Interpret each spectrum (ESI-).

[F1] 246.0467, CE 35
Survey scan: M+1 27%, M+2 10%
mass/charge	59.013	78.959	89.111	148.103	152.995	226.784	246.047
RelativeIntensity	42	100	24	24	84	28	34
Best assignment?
Tentatively glycero-3-phospho-(1'-glycerol), O=P(O)(OCC(O)CO)OCC(O)CO (C6H15O8P, [M-H]-). What was isolated is the M+1 isotope of that ion. (p = 0.59). tR 285 s.

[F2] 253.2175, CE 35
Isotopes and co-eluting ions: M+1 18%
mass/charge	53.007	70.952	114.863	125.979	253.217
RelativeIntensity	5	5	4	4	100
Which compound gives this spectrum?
Tentative composition C16H29O2-. This scan alone may not settle the call. tR 285 s.

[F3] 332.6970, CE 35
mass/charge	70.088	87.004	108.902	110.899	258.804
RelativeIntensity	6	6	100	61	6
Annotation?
Likely inorganic or metal-containing ion. This scan alone may not settle the call. (p = 0.78). tR 283 s.

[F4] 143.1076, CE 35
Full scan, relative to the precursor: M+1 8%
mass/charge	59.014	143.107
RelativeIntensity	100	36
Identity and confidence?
Ion C8H15O2-, likely [M-H]- of C8H16O2; structure open. This scan alone may not settle the call. (p = 0.71). tR 287 s.
Peaks: 59.014 C2H3O2- (C6H12 lost); 143.107 C8H15O2- precursor
Candidates for C8H16O2 [M-H]-, with the chance of each: Hexyl acetate, CCCCCCOC(C)=O (22%); other (78%)

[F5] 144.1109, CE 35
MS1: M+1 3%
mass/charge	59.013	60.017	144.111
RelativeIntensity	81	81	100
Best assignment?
Tentative composition C8H15O2-. What was isolated is the M+1 isotope of that ion. tR 288 s.

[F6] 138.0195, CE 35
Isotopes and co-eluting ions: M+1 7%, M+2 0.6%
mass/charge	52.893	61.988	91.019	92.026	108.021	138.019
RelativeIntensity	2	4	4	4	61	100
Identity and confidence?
Ion C6H4NO3-, likely [M-H]- of C6H5NO3; structure open. tR 282 s.

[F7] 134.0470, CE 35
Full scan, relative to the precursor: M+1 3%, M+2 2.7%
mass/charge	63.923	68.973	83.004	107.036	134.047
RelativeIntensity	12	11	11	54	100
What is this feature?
Tentatively Adenine, Nc1nc[nH]c2ncnc1-2 (C5H5N5, [M-H]-). This scan alone may not settle the call. (p = 0.64). tR 286 s.
Peaks: 107.036 C4H3N4- (HCN lost); 134.047 C5H4N5- precursor
Candidates for C5H5N5 [M-H]-, with the chance of each: Adenine, Nc1nc[nH]c2ncnc1-2 (64%); 1,6-dihydroimidazo[4,5-e][1,2,4]triazepine, C1=NNC=Nc2nc[nH]c21 (9%); 2-Aminopurine, Nc1ncc2[nH]cnc2n1 (5%); 3H-imidazo[4,5-b]pyrazin-5-amine, Nc1cnc2nc[nH]c2n1 (3%); other (19%)

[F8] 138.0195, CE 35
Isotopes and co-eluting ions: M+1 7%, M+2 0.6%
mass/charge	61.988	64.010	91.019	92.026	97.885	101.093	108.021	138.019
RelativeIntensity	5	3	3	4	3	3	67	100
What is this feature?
Ion C6H4NO3-, likely [M-H]- of C6H5NO3; structure open. tR 287 s.

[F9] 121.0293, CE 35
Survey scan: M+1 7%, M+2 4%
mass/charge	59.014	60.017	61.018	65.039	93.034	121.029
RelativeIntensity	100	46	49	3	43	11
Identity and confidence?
Ion C7H5O2-, likely [M-H]- of C7H6O2; structure open. tR 283 s.

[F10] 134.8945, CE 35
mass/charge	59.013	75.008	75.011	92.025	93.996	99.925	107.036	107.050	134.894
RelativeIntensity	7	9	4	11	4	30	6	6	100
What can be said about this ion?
No formula scored well. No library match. tR 282 s.

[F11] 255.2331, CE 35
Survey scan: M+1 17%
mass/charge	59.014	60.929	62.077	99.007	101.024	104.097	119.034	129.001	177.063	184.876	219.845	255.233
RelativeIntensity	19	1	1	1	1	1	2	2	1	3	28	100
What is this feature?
Ion C16H31O2-, likely [M-H]- of C16H32O2; structure open. tR 284 s.

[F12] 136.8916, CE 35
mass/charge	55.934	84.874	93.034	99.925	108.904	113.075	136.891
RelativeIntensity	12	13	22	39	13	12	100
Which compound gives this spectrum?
Likely inorganic or metal-containing ion. (p = 0.65). tR 284 s.

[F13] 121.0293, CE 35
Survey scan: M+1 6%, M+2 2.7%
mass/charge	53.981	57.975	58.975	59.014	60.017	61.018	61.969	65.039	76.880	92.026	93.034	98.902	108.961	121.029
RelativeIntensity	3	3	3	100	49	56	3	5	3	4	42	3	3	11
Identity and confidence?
Ion C7H5O2-, likely [M-H]- of C7H6O2; structure open. tR 288 s.

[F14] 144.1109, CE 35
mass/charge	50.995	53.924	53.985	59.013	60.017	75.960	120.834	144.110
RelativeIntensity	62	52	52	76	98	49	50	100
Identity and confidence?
Ion formula C8H15O2-; adduct and structure open. What was isolated is the M+1 isotope of that ion. tR 283 s.

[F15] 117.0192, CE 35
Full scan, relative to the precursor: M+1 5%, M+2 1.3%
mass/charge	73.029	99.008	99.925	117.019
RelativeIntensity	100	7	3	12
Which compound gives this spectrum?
Likely Succinic acid, O=C(O)CCC(=O)O (C4H6O4, [M-H]-). (p = 0.72). tR 287 s.
Peaks: 73.029 C3H5O2- (CO2 lost); 99.008 C4H3O3- (H2O lost); 117.019 C4H5O4- precursor
Candidates for C4H6O4 [M-H]-, with the chance of each: Succinic acid, O=C(O)CCC(=O)O (72%); other (28%)

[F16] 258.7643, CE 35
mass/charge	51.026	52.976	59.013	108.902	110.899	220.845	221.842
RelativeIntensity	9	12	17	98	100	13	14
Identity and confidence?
Likely inorganic or metal-containing ion. (p = 0.80) The spectrum may be mixed. tR 283 s.

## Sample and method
Organism or sample type: Vibrio cholerae
Mass spectrometer: Thermo Fusion Orbitrap
Sample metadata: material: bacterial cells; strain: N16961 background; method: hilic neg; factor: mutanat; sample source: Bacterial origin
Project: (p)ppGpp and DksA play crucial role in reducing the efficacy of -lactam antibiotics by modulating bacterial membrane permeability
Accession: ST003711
